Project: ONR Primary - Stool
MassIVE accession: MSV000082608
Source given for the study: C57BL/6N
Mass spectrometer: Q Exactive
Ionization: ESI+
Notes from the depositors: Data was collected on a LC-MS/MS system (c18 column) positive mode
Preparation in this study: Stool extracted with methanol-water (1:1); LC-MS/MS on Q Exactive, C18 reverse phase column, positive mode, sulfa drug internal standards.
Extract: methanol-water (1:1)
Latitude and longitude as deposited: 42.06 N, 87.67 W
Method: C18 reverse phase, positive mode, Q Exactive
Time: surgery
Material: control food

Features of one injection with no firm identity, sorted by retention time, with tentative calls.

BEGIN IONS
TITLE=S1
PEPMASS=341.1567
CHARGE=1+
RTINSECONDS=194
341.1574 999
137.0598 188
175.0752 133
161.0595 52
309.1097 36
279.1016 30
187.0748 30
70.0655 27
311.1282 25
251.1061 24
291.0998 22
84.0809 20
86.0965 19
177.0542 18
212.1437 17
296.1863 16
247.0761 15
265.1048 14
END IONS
Fragments with one fitting formula: 86.0965 C5H12N+, 84.0809 C5H10N+, 70.0655 C4H8N+. No confident formula. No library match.

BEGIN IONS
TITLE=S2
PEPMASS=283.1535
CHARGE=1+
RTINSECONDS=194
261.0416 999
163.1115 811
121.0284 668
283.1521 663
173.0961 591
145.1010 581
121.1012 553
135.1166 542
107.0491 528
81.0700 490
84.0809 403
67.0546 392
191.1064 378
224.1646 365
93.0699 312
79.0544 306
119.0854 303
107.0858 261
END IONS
Losses from the precursor: C6H10O5 to 121.1012. Fragments with one fitting formula: 163.1115 C11H15O+, 145.1010 C11H13+, 135.1166 C10H15+, 121.1012 C9H13+, 119.0854 C9H11+, 107.0858 C8H11+, 107.0491 C7H7O+, 93.0699 C7H9+, 84.0809 C5H10N+, 81.0700 C6H9+, 79.0544 C6H7+, 67.0546 C5H7+. Commonly read as 84.0809 (lysine or pipecolate immonium), though other structures fit. No confident formula. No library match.

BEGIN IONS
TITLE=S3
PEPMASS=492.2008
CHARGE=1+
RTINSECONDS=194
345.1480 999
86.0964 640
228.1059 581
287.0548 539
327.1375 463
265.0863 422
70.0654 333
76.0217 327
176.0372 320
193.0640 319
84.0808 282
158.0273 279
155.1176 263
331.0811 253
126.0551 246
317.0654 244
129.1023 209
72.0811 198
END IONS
Tentative composition C20H34N3O9S+.
Peak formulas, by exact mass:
- m/z 345.1480 C15H25N2O5S+
- m/z 331.0811 C9H19N2O9S+
- m/z 327.1375 C15H23N2O4S+
- m/z 317.0654 C8H17N2O9S+
- m/z 287.0548 C7H15N2O8S+
- m/z 265.0863 C17H13O3+
- m/z 228.1059 C11H18NO2S+
- m/z 176.0372 C6H10NO3S+
- m/z 158.0273 C6H8NO2S+
- m/z 155.1176 C8H15N2O+
- m/z 129.1023 C6H13N2O+
- m/z 126.0551 C6H8NO2+
- m/z 86.0964 C5H12N+
- m/z 84.0808 C5H10N+
- m/z 76.0217 C2H6NS+
- m/z 72.0811 C4H10N+
- m/z 70.0654 C4H8N+

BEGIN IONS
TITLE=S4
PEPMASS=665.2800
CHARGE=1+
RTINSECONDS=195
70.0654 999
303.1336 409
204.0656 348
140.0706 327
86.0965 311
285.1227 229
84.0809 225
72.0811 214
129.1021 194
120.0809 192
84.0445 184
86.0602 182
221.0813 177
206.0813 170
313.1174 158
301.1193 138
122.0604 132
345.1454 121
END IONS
Ion C34H41N4O10+, likely [M+H]+ of C34H40N4O10; structure open.
Peak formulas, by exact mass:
- m/z 345.1454 C18H21N2O5+
- m/z 313.1174 C17H17N2O4+
- m/z 303.1336 C16H19N2O4+
- m/z 301.1193 C16H17N2O4+
- m/z 285.1227 C16H17N2O3+
- m/z 206.0813 C11H12NO3+
- m/z 204.0656 C11H10NO3+
- m/z 140.0706 C7H10NO2+
- m/z 129.1021 C6H13N2O+
- m/z 122.0604 C7H8NO+
- m/z 120.0809 C8H10N+
- m/z 86.0965 C5H12N+
- m/z 86.0602 C4H8NO+
- m/z 84.0809 C5H10N+
- m/z 84.0445 C4H6NO+
- m/z 72.0811 C4H10N+
- m/z 70.0654 C4H8N+

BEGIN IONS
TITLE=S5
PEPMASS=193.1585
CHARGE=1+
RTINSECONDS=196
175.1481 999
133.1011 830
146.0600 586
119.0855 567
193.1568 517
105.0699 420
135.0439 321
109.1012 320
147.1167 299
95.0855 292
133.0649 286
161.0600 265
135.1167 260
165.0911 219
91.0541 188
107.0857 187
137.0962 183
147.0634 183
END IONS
Losses from the precursor: H2O to 175.1481, C2H6O to 147.1167, C4H8 to 137.0962. Fragments with one fitting formula: 147.1167 C11H15+, 137.0962 C9H13O+, 135.1167 C10H15+, 133.1011 C10H13+, 119.0855 C9H11+, 109.1012 C8H13+, 107.0857 C8H11+, 105.0699 C8H9+, 95.0855 C7H11+, 91.0541 C7H7+. Commonly read as 91.0541 (benzyl or tropylium), though other structures fit. No confident formula. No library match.

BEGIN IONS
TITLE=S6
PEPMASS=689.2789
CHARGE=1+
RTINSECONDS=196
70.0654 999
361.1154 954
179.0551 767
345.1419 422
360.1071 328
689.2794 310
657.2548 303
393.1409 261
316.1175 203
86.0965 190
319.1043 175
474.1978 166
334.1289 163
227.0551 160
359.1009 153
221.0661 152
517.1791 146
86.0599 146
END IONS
Tentative composition C34H42N4NaO10+.
Peak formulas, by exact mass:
- m/z 689.2794 C34H42N4NaO10+ precursor
- m/z 657.2548 C33H38N4NaO9+ loss of CH4O
- m/z 517.1791 C23H30N2NaO10+
- m/z 360.1071 C18H18NO7+
- m/z 359.1009 C19H16N2NaO4+
- m/z 345.1419 C16H22N2NaO5+
- m/z 334.1289 C17H20NO6+
- m/z 316.1175 C17H18NO5+
- m/z 227.0551 C10H11O6+
- m/z 179.0551 C6H11O6+
- m/z 86.0965 C5H12N+
- m/z 86.0599 C4H8NO+
- m/z 70.0654 C4H8N+
Ranked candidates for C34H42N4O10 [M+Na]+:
- COC(=O)C1C(=O)c2c([nH]c(CC3NC(=O)C(C)=C3CCO)c2C)C1c1[nH]c(CC2NC(=O)C(C(O)CO)=C2C)c(C)c1CCC(=O)O (in silico), p=0.14
- none of these, p=0.86

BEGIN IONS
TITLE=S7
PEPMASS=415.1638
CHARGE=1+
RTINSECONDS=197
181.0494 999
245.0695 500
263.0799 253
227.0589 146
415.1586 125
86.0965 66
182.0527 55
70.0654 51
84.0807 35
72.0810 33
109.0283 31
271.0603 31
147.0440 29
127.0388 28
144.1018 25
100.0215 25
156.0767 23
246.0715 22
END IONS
Fragments with one fitting formula: 86.0965 C5H12N+, 70.0654 C4H8N+. Tentative formulas, best first: C17H27N4O6S+ (97% of fragment height). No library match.

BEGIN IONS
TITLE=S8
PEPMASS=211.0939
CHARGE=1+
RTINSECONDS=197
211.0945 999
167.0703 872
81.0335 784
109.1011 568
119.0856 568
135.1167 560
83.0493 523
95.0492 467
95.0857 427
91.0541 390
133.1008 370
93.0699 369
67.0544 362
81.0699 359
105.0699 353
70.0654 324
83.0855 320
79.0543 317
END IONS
Fragments with one fitting formula: 109.1011 C8H13+, 95.0857 C7H11+, 83.0855 C6H11+, 83.0493 C5H7O+, 81.0699 C6H9+, 70.0654 C4H8N+, 67.0544 C5H7+. Commonly read as 70.0654 (proline immonium), though other structures fit. No confident formula. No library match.

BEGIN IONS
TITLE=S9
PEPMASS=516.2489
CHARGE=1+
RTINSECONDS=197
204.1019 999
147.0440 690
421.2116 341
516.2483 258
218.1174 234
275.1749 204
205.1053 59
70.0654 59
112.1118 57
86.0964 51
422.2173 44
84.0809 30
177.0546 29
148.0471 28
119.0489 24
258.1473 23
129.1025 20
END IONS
Fragments with one fitting formula: 112.1118 C7H14N+, 86.0964 C5H12N+, 70.0654 C4H8N+. No confident formula. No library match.

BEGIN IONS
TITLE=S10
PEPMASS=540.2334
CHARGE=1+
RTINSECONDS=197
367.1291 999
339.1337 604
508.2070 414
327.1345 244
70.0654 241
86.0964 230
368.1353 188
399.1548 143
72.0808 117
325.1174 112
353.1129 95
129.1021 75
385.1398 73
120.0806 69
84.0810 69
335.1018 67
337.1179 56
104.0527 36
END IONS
Tentative composition C28H34N3O8+.
Peak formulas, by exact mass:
- m/z 508.2070 C27H30N3O7+ loss of CH4O
- m/z 399.1548 C21H23N2O6+
- m/z 385.1398 C20H21N2O6+
- m/z 367.1291 C20H19N2O5+
- m/z 353.1129 C19H17N2O5+
- m/z 339.1337 C19H19N2O4+
- m/z 337.1179 C19H17N2O4+
- m/z 335.1018 C19H15N2O4+
- m/z 327.1345 C18H19N2O4+
- m/z 325.1174 C18H17N2O4+
- m/z 129.1021 C6H13N2O+
- m/z 120.0806 C8H10N+
- m/z 86.0964 C5H12N+
- m/z 84.0810 C5H10N+
- m/z 72.0808 C4H10N+
- m/z 70.0654 C4H8N+

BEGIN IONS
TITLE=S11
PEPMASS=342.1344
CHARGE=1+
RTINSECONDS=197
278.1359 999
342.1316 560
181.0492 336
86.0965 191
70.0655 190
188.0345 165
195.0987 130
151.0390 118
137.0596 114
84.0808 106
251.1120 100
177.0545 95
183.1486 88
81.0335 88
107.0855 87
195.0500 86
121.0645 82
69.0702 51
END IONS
Tentative composition C19H20NO5+. This scan alone may not settle the call.
Peak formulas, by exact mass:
- m/z 342.1316 C19H20NO5+ precursor
- m/z 188.0345 C10H6NO3+
- m/z 181.0492 C9H9O4+
- m/z 177.0545 C10H9O3+
- m/z 151.0390 C8H7O3+
- m/z 137.0596 C8H9O2+
- m/z 121.0645 C8H9O+
- m/z 107.0855 C8H11+
- m/z 86.0965 C5H12N+
- m/z 84.0808 C5H10N+
- m/z 81.0335 C5H5O+
- m/z 70.0655 C4H8N+
- m/z 69.0702 C5H9+
Ranked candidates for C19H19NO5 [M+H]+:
- O=C1CC(c2ccc(O)cc2)Oc2cc(O)c(C3CCCN3)c(O)c21, p=0.20
- O=C1c2c(cc(O)c(C3CCCN3)c2O)OCC1c1ccc(O)cc1 (in silico), p=0.03
- none of these, p=0.77

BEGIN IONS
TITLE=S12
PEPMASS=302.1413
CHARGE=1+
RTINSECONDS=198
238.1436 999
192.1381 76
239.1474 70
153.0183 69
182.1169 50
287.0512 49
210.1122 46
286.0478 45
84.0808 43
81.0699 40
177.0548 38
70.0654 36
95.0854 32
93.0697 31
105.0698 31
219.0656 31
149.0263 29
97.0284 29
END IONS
Tentative formulas, best first: C14H24NO4S+ (78% of fragment height). Top candidate: [M+H]+ of C14H23NO4S. If C14H24NO4S+: peaks explained: 238.1436 C13H20NO3+, 210.1122 C11H16NO3+, 192.1381 C12H18NO+, 182.1169 C10H16NO2+, 153.0183 C7H5O4+, 84.0808 C5H10N+, 81.0699 C6H9+. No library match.

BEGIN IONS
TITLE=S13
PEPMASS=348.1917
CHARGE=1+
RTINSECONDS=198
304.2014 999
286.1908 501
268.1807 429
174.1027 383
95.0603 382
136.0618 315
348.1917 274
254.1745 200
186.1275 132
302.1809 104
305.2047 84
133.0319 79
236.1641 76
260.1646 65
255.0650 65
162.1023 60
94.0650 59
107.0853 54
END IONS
Losses from the precursor: CO2 to 304.2014. Fragments with one fitting formula: 174.1027 C10H12N3+, 162.1023 C9H12N3+, 136.0618 C5H6N5+, 107.0853 C8H11+, 95.0603 C5H7N2+, 94.0650 C6H8N+. Commonly read as 136.0618 (protonated adenine), though other structures fit. Tentative formulas, best first: C18H26N3O4+ (76% of fragment height). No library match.

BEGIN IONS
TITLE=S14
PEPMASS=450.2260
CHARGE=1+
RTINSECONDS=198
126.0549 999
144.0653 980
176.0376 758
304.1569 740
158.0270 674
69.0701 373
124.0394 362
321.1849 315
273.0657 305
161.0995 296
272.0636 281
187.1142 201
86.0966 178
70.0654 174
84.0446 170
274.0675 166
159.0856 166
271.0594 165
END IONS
Ion C19H36N3O7S+, likely [M+H]+ of C19H35N3O7S; structure open.
Peak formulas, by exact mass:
- m/z 321.1849 C14H29N2O4S+
- m/z 304.1569 C14H26NO4S+
- m/z 274.0675 C9H12N3O7+
- m/z 273.0657 C11H15NO5S+•
- m/z 271.0594 C7H15N2O7S+
- m/z 187.1142 C10H19OS+
- m/z 176.0376 C6H10NO3S+
- m/z 161.0995 C8H17OS+
- m/z 158.0270 C6H8NO2S+
- m/z 144.0653 C6H10NO3+
- m/z 126.0549 C6H8NO2+
- m/z 124.0394 C6H6NO2+
- m/z 86.0966 C5H12N+
- m/z 84.0446 C4H6NO+
- m/z 70.0654 C4H8N+
- m/z 69.0701 C5H9+

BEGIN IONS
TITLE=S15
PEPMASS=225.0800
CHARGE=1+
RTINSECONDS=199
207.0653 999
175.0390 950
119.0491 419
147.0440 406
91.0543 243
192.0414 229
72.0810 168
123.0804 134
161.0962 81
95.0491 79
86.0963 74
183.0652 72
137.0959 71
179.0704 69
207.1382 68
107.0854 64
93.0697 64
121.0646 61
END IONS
Fragments with one fitting formula: 137.0959 C9H13O+, 123.0804 C8H11O+, 121.0646 C8H9O+, 107.0854 C8H11+, 95.0491 C6H7O+, 93.0697 C7H9+, 91.0543 C7H7+, 86.0963 C5H12N+, 72.0810 C4H10N+. Commonly read as 91.0543 (benzyl or tropylium), though other structures fit. No confident formula. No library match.

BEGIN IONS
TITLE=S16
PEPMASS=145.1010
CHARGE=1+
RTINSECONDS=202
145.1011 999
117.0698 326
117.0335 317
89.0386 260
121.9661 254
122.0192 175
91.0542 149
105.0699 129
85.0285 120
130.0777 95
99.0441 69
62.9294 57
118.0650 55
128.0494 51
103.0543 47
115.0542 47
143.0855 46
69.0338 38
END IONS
The ion is C11H13+. This scan alone may not settle the call.

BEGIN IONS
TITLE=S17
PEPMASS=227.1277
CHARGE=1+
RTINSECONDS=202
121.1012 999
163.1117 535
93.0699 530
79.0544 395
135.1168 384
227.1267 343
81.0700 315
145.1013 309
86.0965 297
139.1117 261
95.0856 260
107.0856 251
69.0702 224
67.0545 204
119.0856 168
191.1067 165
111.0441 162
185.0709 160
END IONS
Losses from the precursor: 2 H2O to 191.1067, CH2O2 + H2O to 163.1117, C5H8O4 to 95.0856, C6H10O4 to 81.0700. Fragments with one fitting formula: 163.1117 C11H15O+, 139.1117 C9H15O+, 135.1168 C10H15+, 121.1012 C9H13+, 119.0856 C9H11+, 111.0441 C6H7O2+, 107.0856 C8H11+, 95.0856 C7H11+, 93.0699 C7H9+, 86.0965 C5H12N+, 81.0700 C6H9+, 79.0544 C6H7+, 69.0702 C5H9+, 67.0545 C5H7+. Commonly read as 86.0965 (leucine or isoleucine immonium), though other structures fit. No confident formula. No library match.

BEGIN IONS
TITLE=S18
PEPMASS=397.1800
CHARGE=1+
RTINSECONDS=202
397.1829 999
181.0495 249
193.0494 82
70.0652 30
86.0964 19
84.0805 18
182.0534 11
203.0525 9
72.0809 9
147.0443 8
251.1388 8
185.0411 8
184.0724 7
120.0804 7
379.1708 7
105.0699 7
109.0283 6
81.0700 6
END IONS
Fragments with one fitting formula: 86.0964 C5H12N+, 84.0805 C5H10N+, 70.0652 C4H8N+. No confident formula. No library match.

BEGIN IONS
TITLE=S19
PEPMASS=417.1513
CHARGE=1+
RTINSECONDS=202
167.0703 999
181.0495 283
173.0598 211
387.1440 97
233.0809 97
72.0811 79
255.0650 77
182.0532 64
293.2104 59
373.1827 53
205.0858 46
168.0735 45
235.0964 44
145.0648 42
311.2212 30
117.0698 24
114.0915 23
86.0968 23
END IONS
Fragments with one fitting formula: 72.0811 C4H10N+. No confident formula. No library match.

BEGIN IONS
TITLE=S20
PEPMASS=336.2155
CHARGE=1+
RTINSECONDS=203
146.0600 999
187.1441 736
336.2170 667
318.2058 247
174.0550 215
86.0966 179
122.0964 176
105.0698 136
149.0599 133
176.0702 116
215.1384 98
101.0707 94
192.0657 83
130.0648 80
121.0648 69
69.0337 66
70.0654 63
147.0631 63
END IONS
Tentative composition C19H30NO4+. This scan alone may not settle the call.
Peak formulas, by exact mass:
- m/z 336.2170 C19H30NO4+ precursor
- m/z 318.2058 C19H28NO3+ loss of H2O
- m/z 192.0657 C10H10NO3+
- m/z 176.0702 C10H10NO2+
- m/z 174.0550 C10H8NO2+
- m/z 149.0599 C9H9O2+
- m/z 146.0600 C9H8NO+
- m/z 130.0648 C9H8N+
- m/z 122.0964 C8H12N+
- m/z 121.0648 C8H9O+
- m/z 105.0698 C8H9+
- m/z 86.0966 C5H12N+
- m/z 70.0654 C4H8N+
- m/z 69.0337 C4H5O+

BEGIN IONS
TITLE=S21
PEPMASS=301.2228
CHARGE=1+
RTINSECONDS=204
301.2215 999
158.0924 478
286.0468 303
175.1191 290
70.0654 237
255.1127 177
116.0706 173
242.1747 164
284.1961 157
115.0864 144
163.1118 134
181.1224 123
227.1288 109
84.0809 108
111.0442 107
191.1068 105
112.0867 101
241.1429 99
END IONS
Losses from the precursor: NH3 to 284.1961. Fragments with one fitting formula: 158.0924 C6H12N3O2+, 116.0706 C5H10NO2+, 115.0864 C5H11N2O+, 112.0867 C5H10N3+, 84.0809 C5H10N+, 70.0654 C4H8N+. Commonly read as 84.0809 (lysine or pipecolate immonium), 70.0654 (proline immonium), though other structures fit. No confident formula. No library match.

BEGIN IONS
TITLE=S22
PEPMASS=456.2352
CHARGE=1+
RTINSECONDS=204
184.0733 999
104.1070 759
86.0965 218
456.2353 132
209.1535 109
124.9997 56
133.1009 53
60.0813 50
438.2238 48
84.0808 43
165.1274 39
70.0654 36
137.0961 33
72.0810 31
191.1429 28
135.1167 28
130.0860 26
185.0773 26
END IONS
Ion C19H39NO9P+, likely [M+H]+ of C19H38NO9P; structure open. Class: Glycerophospholipids.
Peak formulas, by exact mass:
- m/z 456.2353 C19H39NO9P+ precursor
- m/z 438.2238 C19H37NO8P+ loss of H2O
- m/z 209.1535 C13H21O2+
- m/z 184.0733 C5H15NO4P+
- m/z 133.1009 C10H13+
- m/z 124.9997 C2H6O4P+
- m/z 104.1070 C5H14NO+
- m/z 86.0965 C5H12N+
- m/z 84.0808 C5H10N+
- m/z 60.0813 C3H10N+
Ranked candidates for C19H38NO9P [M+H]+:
- CCOC(=O)CCCCCCCC(=O)OCC(O)COP(=O)([O-])OCC[N+](C)(C)C (in silico), p=0.13
- none of these, p=0.87

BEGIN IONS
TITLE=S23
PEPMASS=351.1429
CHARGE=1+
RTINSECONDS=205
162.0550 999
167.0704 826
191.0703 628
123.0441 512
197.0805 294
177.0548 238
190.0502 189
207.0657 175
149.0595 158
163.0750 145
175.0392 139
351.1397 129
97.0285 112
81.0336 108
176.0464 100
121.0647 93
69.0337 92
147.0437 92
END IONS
Ion C18H23O7+, likely [M+H]+ of C18H22O7; structure open.
Peak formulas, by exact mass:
- m/z 351.1397 C18H23O7+ precursor
- m/z 207.0657 C11H11O4+
- m/z 197.0805 C10H13O4+
- m/z 191.0703 C11H11O3+
- m/z 177.0548 C10H9O3+
- m/z 176.0464 C10H8O3+•
- m/z 175.0392 C10H7O3+
- m/z 167.0704 C9H11O3+
- m/z 163.0750 C10H11O2+
- m/z 149.0595 C9H9O2+
- m/z 147.0437 C9H7O2+
- m/z 123.0441 C7H7O2+
- m/z 121.0647 C8H9O+
- m/z 97.0285 C5H5O2+
- m/z 81.0336 C5H5O+
- m/z 69.0337 C4H5O+

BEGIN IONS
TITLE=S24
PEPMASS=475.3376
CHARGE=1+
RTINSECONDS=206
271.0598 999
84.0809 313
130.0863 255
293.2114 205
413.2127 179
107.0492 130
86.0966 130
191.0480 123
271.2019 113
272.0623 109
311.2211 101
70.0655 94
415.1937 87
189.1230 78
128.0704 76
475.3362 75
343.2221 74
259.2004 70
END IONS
Fragments with one fitting formula: 130.0863 C6H12NO2+, 128.0704 C6H10NO2+, 107.0492 C7H7O+, 86.0966 C5H12N+, 84.0809 C5H10N+, 70.0655 C4H8N+. Commonly read as 84.0809 (lysine or pipecolate immonium), though other structures fit. No confident formula. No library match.

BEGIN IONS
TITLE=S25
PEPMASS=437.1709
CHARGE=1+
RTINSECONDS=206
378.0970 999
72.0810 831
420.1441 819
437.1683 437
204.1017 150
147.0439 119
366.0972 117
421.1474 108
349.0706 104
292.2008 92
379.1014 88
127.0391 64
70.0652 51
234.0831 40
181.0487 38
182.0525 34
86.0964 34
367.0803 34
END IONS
Tentative composition C24H25N2O6+. This scan alone may not settle the call.
Peak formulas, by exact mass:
- m/z 437.1683 C24H25N2O6+ precursor
- m/z 420.1441 C24H22NO6+ loss of NH3
- m/z 378.0970 C21H16NO6+ loss of C3H9N
- m/z 366.0972 C20H16NO6+ loss of C4H9N
- m/z 349.0706 C20H13O6+ loss of C4H12N2
- m/z 204.1017 C12H14NO2+
- m/z 147.0439 C9H7O2+
- m/z 127.0391 C6H7O3+
- m/z 72.0810 C4H10N+
- m/z 70.0652 C4H8N+
